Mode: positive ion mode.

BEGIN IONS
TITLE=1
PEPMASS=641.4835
85.1005 10 C6H13+
87.0447 4 C4H7O2+
89.0597 64 C4H9O2+
99.1154 4
113.1322 6 C8H17+
117.0911 6 C6H13O2+
127.1484 4 C9H19+
131.0705 6 C6H11O3+
133.0855 71 C6H13O3+
134.0908 7
141.1628 7 C10H21+
161.1176 4 C8H17O3+
177.1116 37
183.2106 20 C13H27+
221.1391 18 C10H21O5+
265.1650 13 C12H25O6+
271.2633 11 C17H35O2+
309.1915 12 C14H29O7+
315.2906 15 C19H39O3+
316.2915 5
327.2026 4 C14H31O8+
353.2144 5
359.3151 4 C21H43O4+
415.2518 8 C18H39O10+
459.2794 39 C20H43O11+
460.2838 7
597.4621 4
641.4841 100 C33H69O11+ (precursor)
END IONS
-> [M+H]+ of C33H68O11; a weak lead is C13-Alcohol-10-ethoxylate, CCCCCCCCCCCCCOCCOCCOCCOCCOCCOCCOCCOCCOCCOCCO or something close to it. Likely class: Organooxygen compounds. Confidence 0.51. tR 6.6 min.
Candidates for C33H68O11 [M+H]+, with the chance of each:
- 0.34 C13-Alcohol-10-ethoxylate, CCCCCCCCCCCCCOCCOCCOCCOCCOCCOCCOCCOCCOCCOCCO
- 0.03 CC(C)CCCCCCCCCCOCCOCCOCCOCCOCCOCCOCCOCCOCCOCCO
- 0.63 not listed

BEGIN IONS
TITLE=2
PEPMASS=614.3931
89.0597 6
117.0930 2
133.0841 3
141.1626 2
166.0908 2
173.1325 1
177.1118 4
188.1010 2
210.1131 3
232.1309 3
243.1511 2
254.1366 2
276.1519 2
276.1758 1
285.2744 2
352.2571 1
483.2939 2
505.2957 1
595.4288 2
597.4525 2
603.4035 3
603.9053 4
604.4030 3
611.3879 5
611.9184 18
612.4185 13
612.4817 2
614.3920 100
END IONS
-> By mass alone: 173.1325 C13H17+, 89.0597 C4H9O2+. Commonly read as 89.0597 (polyethylene glycol unit), though other structures fit. tR 6.8 min.

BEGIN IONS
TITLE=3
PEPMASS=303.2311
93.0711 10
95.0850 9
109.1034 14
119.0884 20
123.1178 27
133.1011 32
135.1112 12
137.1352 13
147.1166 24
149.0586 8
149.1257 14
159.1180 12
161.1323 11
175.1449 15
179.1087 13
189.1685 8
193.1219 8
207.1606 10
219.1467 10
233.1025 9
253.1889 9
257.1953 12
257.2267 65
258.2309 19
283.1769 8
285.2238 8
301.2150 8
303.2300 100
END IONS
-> Composition C20H31O2+; not identified further. tR 6.8 min.

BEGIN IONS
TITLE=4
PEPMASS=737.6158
114.0546 14 C5H8NO2+
131.0813 52 C5H11N2O2+
369.3117 100 C21H41N2O3+
370.3148 27
END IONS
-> Tentative composition C42H81N4O6+. Confidence 0.87. tR 6.7 min.

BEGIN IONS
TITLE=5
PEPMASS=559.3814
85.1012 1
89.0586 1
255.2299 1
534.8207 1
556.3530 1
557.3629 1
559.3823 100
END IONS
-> Tentative composition C28H56NaO9+. A better scan would help confirm this. tR 6.8 min.

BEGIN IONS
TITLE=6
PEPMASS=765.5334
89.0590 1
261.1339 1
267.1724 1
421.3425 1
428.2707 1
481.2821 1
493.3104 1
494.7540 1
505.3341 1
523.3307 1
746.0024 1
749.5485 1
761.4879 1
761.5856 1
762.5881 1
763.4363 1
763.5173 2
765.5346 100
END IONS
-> Tentative composition C38H78NaO13+. This ion alone may not settle the call. tR 6.9 min.

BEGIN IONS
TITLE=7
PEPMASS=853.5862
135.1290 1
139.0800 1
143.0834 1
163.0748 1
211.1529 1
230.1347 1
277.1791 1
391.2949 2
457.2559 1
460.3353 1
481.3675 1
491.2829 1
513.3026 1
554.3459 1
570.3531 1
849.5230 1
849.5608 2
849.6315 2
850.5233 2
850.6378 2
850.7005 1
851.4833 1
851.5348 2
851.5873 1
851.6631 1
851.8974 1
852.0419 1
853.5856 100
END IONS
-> Tentative composition C42H86NaO15+. This ion alone may not settle the call. tR 6.9 min.

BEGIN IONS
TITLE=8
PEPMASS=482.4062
89.0598 29
133.0858 27
177.1128 17
183.2099 5 C13H27+
239.1491 6 C10H23O6+
283.1756 52 C12H27O7+
284.1808 6
296.1903 5
315.2855 4
421.3539 12 C23H49O6+ (loss of C2H7NO)
465.3783 100 C25H53O7+ (loss of NH3)
466.3826 28
482.4040 40 C25H56NO7+ (precursor)
END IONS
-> Ion C25H56NO7+, likely [M+NH4]+ of C25H52O7; structure open. Likely class: Organooxygen compounds. Confidence 0.90. tR 6.7 min.
Candidates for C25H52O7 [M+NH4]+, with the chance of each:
- 0.33 CCCCCCCCCCCCCOCCOCCOCCOCCOCCOCCO
- 0.15 CC(C)CCCCCCCCCCOCCOCCOCCOCCOCCOCCO
- 0.52 not listed

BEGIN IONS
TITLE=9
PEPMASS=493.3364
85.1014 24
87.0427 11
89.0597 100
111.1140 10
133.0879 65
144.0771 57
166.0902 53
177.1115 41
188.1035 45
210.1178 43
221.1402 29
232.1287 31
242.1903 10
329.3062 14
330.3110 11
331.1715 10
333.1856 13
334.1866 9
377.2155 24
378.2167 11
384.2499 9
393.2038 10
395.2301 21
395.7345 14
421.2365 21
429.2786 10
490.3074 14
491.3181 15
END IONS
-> Tentative composition C25H49O9+. A better scan would help confirm this. tR 6.9 min.

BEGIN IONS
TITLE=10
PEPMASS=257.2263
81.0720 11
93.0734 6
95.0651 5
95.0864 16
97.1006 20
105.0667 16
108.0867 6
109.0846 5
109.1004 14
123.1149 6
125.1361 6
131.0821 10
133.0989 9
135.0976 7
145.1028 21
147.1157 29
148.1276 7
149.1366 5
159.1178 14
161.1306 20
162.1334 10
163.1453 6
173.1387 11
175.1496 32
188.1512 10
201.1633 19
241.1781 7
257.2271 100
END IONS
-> Tentative composition C19H29+. A better scan would help confirm this. tR 6.8 min.

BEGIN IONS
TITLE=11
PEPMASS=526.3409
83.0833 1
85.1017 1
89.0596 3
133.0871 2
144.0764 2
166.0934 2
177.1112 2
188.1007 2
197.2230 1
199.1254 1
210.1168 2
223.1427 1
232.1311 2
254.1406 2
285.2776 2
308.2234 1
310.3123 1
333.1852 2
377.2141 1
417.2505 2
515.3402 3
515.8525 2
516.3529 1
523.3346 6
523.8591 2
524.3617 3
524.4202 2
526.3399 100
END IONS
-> By mass alone: 144.0764 C5H10N3O2+, 89.0596 C4H9O2+, 85.1017 C6H13+. Commonly read as 89.0596 (polyethylene glycol unit), though other structures fit. tR 6.9 min.

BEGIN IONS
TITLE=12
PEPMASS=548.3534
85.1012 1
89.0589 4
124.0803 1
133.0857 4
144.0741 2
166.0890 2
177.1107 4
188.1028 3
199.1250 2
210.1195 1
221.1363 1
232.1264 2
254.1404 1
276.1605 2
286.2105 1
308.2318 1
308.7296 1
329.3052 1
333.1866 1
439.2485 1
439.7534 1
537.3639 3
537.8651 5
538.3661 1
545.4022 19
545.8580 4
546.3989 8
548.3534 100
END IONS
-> By mass alone: 133.0857 C6H13O3+, 85.1012 C6H13+. Commonly read as 133.0857 (polyethylene glycol unit), though other structures fit. tR 6.9 min.

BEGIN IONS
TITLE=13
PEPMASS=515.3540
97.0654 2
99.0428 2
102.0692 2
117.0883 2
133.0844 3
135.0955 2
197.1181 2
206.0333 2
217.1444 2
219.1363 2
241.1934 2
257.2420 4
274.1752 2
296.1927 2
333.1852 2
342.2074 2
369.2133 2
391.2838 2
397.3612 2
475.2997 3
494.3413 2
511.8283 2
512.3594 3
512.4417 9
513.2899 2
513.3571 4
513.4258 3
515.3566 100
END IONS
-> Tentative composition C26H52NaO8+. A better scan would help confirm this. tR 6.8 min.

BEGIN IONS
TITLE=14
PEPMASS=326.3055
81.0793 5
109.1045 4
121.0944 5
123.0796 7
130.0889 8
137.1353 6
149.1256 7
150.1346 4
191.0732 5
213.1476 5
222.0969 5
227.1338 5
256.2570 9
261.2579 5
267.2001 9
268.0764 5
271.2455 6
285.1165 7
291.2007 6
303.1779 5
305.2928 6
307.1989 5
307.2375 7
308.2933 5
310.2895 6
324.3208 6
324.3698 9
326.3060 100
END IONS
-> Tentative composition C20H40NO2+. tR 6.8 min.

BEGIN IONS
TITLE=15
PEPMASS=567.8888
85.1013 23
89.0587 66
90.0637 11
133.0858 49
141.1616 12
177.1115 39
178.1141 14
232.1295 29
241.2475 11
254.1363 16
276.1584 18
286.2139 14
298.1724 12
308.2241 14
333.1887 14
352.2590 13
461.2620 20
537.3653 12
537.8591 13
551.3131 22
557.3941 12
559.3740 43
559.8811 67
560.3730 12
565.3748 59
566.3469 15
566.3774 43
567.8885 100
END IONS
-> By mass alone: 133.0858 C6H13O3+, 85.1013 C6H13+. Commonly read as 133.0858 (polyethylene glycol unit), though other structures fit. tR 6.9 min.

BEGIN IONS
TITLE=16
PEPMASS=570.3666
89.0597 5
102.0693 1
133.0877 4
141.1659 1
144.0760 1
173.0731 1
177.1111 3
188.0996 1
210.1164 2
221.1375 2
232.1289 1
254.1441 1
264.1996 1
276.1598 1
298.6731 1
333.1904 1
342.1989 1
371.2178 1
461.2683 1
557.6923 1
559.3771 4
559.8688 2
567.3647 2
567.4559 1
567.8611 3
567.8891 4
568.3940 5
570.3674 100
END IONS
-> By mass alone: 144.0760 C5H10N3O2+, 89.0597 C4H9O2+. Commonly read as 89.0597 (polyethylene glycol unit), though other structures fit. tR 6.9 min.

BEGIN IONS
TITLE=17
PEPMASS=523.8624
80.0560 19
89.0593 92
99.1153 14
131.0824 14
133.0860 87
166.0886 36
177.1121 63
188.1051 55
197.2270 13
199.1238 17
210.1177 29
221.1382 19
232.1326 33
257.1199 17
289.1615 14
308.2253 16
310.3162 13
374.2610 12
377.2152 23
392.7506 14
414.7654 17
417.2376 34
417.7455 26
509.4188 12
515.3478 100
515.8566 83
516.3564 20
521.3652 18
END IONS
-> By mass alone: 133.0860 C6H13O3+, 89.0593 C4H9O2+. Commonly read as 133.0860 (polyethylene glycol unit), 89.0593 (polyethylene glycol unit), though other structures fit. tR 6.9 min.

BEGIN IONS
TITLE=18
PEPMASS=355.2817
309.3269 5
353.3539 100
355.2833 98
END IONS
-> Composition C19H40NaO4+; not identified further. This ion alone may not settle the call. tR 6.7 min.

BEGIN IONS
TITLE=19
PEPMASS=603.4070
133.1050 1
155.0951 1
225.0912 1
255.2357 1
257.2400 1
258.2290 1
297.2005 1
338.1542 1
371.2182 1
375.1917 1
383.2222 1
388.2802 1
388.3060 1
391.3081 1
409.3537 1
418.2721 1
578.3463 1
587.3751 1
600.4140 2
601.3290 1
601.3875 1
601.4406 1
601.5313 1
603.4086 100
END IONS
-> Tentative composition C30H60NaO10+. This ion alone may not settle the call. tR 6.7 min.
